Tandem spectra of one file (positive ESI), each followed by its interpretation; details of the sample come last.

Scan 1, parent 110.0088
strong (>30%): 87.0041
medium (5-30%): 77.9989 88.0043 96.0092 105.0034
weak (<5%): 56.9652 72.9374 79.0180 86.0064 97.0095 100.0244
Probably not a sample metabolite as such: magnesium adduct ion, MgC3H4NO2+. tR 4.5 min.

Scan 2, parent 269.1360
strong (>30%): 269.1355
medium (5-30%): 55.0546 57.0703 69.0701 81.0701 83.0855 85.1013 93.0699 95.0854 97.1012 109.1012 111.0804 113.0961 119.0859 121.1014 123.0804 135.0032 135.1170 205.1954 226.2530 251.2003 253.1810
Tentatively dibutyl (s)-malate, CCCCOC(=O)CC(O)C(=O)OCCCC (C12H22O5, [M+Na]+). Another ion of the same compound would help confirm this. tR 4.5 min.

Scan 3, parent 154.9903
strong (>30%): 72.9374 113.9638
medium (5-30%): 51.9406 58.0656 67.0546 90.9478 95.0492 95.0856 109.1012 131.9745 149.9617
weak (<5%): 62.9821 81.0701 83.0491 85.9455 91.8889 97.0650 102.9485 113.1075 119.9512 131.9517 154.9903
Probably not a sample metabolite as such: iron adduct ion, FeC4H7N2O+. tR 4.2 min.

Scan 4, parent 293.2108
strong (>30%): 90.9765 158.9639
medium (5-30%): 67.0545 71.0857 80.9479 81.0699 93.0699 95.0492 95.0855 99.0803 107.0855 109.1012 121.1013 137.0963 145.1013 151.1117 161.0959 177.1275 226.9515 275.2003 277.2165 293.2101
Precursor loses H2O to 275.2003. The ion is C18H29O3+. A better scan would help confirm this. Some main peaks are unassigned, so the spectrum may be mixed. tR 4.6 min.

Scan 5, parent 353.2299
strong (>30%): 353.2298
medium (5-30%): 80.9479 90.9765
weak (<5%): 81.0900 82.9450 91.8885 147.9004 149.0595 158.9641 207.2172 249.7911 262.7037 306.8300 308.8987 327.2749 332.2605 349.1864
Tentative composition C18H34NaO5+. A better scan would help confirm this. tR 4.5 min.

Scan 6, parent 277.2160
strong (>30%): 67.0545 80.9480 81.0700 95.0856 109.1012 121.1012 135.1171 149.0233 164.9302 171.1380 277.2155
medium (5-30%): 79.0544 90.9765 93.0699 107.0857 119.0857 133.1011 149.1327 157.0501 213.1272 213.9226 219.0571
By mass alone: 135.1171 C10H15+, 121.1012 C9H13+, 109.1012 C8H13+, 95.0856 C7H11+, 81.0700 C6H9+. tR 4.3 min.

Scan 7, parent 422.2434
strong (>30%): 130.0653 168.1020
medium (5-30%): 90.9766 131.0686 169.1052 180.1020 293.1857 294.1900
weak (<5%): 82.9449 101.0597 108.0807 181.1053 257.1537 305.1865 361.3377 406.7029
Ion C25H32N3O3+, likely [M+H]+ of C25H31N3O3; structure open. tR 4.3 min.

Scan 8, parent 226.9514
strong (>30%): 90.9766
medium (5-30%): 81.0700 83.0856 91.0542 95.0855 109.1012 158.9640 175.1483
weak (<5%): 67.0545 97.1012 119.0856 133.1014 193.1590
Probably not a sample metabolite as such: salt cluster ion, C3H3O6Na4+. tR 4.4 min.

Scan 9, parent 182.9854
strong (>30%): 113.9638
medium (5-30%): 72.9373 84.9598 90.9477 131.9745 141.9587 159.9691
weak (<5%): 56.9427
Likely inorganic or metal-containing ion. tR 4.6 min.

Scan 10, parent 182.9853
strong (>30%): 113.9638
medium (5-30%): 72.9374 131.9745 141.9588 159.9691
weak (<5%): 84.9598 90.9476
Likely inorganic or metal-containing ion. tR 4.2 min.

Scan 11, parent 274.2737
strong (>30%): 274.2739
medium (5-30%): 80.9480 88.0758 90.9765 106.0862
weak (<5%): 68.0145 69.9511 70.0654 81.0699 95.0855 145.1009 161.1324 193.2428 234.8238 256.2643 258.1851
Precursor loses H2O to 256.2643. Assigned ions: 256.2643 C16H34NO+, 106.0862 C4H12NO2+, 88.0758 C4H10NO+. Tentative composition C16H36NO2+. tR 4.6 min.

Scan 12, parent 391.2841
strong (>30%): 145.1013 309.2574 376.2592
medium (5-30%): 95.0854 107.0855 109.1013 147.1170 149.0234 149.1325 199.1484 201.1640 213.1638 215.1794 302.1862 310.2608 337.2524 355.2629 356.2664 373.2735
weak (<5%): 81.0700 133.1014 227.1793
Precursor loses H2O to 373.2735, 2 H2O to 355.2629. Peaks explained: 309.2574 C23H33+, 145.1013 C11H13+. The ion is C24H39O4+. Likely class: Steroids and steroid derivatives. tR 4.7 min.

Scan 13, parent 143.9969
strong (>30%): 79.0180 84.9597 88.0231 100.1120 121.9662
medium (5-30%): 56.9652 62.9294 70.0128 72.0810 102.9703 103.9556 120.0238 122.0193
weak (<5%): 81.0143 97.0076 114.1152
By mass alone: 79.0180 C5H3O+. tR 4.5 min.

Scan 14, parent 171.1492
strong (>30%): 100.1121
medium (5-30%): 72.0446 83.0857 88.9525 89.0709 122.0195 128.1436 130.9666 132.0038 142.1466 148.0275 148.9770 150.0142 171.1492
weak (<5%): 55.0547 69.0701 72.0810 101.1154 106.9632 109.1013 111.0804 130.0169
Ion C9H19N2O+, likely [M+H]+ of C9H18N2O; structure open. tR 4.4 min.

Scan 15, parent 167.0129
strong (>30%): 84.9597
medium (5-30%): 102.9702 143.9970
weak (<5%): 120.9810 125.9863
Likely inorganic or metal-containing ion. tR 4.4 min.

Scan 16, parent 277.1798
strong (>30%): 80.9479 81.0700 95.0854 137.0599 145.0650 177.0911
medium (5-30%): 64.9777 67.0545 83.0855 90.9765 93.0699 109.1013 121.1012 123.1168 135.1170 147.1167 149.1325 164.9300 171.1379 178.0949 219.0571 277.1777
Fragments: 177.0911 C11H13O2+, 171.1379 C10H19O2+, 145.0650 C10H9O+, 137.0599 C8H9O2+, 95.0854 C7H11+, 81.0700 C6H9+. Tentatively 6-Gingerol, CCCCCC(O)CC(=O)CCc1ccc(O)c(OC)c1 (C17H26O4, [M+H-H2O]+). tR 4.4 min.
Structure candidates for C17H26O4 [M+H-H2O]+, most likely first: 6-Gingerol, CCCCCC(O)CC(=O)CCc1ccc(O)c(OC)c1: 0.58; 5-hydroxy-1-(2-hydroxy-3-methoxyphenyl)decan-3-one, CCCCCC(O)CC(=O)CCc1cccc(OC)c1O: 0.05; 4-hydroxy-3-[(4-hydroxy-3-methoxyphenyl)methyl]nonan-2-one, CCCCCC(O)C(Cc1ccc(O)c(OC)c1)C(C)=O: 0.04; something else: 0.33

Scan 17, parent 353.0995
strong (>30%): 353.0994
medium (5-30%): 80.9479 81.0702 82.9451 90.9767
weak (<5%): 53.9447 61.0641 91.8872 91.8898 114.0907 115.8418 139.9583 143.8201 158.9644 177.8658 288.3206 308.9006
The ion is C18H18NaO6+. Another ion of the same compound would help confirm this. tR 4.3 min.

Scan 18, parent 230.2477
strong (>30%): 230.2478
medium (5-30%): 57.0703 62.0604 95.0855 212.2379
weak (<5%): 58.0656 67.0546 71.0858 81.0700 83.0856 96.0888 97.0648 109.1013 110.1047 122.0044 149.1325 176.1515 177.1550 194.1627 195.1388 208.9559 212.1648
Precursor loses H2O to 212.2379. Assigned ions: 212.2379 C14H30N+, 109.1013 C8H13+, 95.0855 C7H11+, 71.0858 C5H11+, 62.0604 C2H8NO+, 57.0703 C4H9+. Ion C14H32NO+, likely [M+H]+ of C14H31NO; structure open. tR 4.2 min.

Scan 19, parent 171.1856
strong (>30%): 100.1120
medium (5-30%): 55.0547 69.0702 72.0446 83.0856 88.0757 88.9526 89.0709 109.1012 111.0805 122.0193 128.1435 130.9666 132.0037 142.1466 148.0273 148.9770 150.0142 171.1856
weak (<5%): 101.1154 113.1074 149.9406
Ion C10H23N2+, likely [M+H]+ of C10H22N2; structure open. tR 4.5 min.

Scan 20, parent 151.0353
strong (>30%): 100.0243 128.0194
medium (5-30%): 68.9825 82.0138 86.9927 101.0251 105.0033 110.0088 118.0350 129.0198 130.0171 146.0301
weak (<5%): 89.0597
Probably not a sample metabolite as such: magnesium adduct ion, MgC5H7N2O2+. tR 4.6 min.

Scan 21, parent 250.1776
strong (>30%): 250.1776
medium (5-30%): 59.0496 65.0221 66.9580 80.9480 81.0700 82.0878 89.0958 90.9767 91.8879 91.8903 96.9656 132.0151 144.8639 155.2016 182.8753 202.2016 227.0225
The ion is C13H25NNaO2+. Another ion of the same compound would help confirm this. tR 4.5 min.

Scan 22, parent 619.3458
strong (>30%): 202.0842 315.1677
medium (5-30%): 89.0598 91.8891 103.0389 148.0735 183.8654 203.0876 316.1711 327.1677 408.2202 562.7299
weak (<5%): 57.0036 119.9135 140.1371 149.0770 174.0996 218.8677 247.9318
Likely Stercobilinogen, CCC1C(=O)NC(Cc2[nH]c(Cc3[nH]c(CC4NC(=O)C(C)C4CC)c(C)c3CCC(=O)O)c(CCC(=O)O)c2C)C1C (C33H48N4O6, [M+Na]+). tR 4.5 min.
Structure candidates for C33H48N4O6 [M+Na]+, most likely first: Stercobilinogen, CCC1C(=O)NC(Cc2[nH]c(Cc3[nH]c(CC4NC(=O)C(C)C4CC)c(C)c3CCC(=O)O)c(CCC(=O)O)c2C)C1C: 0.75; something else: 0.25

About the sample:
Species: Homo sapiens
Instrument: Q Exactive
Study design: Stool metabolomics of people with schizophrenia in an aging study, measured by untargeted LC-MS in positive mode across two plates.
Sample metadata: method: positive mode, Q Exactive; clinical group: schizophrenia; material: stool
Study: Schizophrenia and aging study
Tags: Metabolomics, Stool, LC/MS
MassIVE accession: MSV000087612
